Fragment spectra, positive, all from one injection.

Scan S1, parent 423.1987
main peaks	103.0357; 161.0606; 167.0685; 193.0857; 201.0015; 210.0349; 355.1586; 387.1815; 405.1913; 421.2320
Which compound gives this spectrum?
Tentative composition C22H31O8+. Some main peaks are unassigned, so the spectrum may be mixed. Elutes at 3.1 min.

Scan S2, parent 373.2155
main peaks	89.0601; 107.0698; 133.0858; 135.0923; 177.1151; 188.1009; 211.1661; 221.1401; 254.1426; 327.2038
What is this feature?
Small ions: 107.0698 C4H11O3+, 89.0601 C4H9O2+. Commonly read as 89.0601 (polyethylene glycol unit), though other structures fit. Elutes at 3.1 min.

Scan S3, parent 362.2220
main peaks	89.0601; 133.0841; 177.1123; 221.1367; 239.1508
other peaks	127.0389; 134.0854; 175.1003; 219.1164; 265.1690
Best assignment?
Small ions: 89.0601 C4H9O2+. Commonly read as 89.0601 (polyethylene glycol unit), though other structures fit. Elutes at 3.1 min.

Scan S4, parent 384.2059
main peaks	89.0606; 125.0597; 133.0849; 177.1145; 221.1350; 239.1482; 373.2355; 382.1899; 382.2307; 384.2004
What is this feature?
Small ions: 89.0606 C4H9O2+. Commonly read as 89.0606 (polyethylene glycol unit), though other structures fit. Elutes at 3.1 min.

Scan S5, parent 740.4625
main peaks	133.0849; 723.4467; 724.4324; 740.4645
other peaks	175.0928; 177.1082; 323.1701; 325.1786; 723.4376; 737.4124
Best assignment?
Tentative composition C32H70NO17+. Elutes at 3.1 min.

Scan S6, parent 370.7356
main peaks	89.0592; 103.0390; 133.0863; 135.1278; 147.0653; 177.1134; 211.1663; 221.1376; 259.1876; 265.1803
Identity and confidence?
Small ions: 103.0390 C4H7O3+, 89.0592 C4H9O2+. Commonly read as 89.0592 (polyethylene glycol unit), though other structures fit. Elutes at 3.1 min.

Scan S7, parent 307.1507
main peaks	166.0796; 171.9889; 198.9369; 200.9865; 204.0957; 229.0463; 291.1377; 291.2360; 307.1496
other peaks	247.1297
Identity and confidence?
Tentative composition C15H24NaO5+. A better scan would help confirm this. Elutes at 3.2 min.

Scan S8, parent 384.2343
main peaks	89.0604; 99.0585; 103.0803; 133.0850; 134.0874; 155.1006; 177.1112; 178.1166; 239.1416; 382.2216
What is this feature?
Tentative composition C18H35NNaO6+. Another ion of the same compound would help confirm this. Confidence 0.81. Elutes at 3.2 min.
Peak formulas, by exact mass: m/z 177.1112 C8H17O4+ | m/z 133.0850 C6H13O3+ | m/z 89.0604 C4H9O2+

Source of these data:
Species: Homo sapiens
MS platform: maXis
Preparation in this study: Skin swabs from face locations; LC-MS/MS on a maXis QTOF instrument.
Sample metadata: treatment: Colgate facial cleanser; material: facial skin swab; time: day 14, 84 hours after use
Study: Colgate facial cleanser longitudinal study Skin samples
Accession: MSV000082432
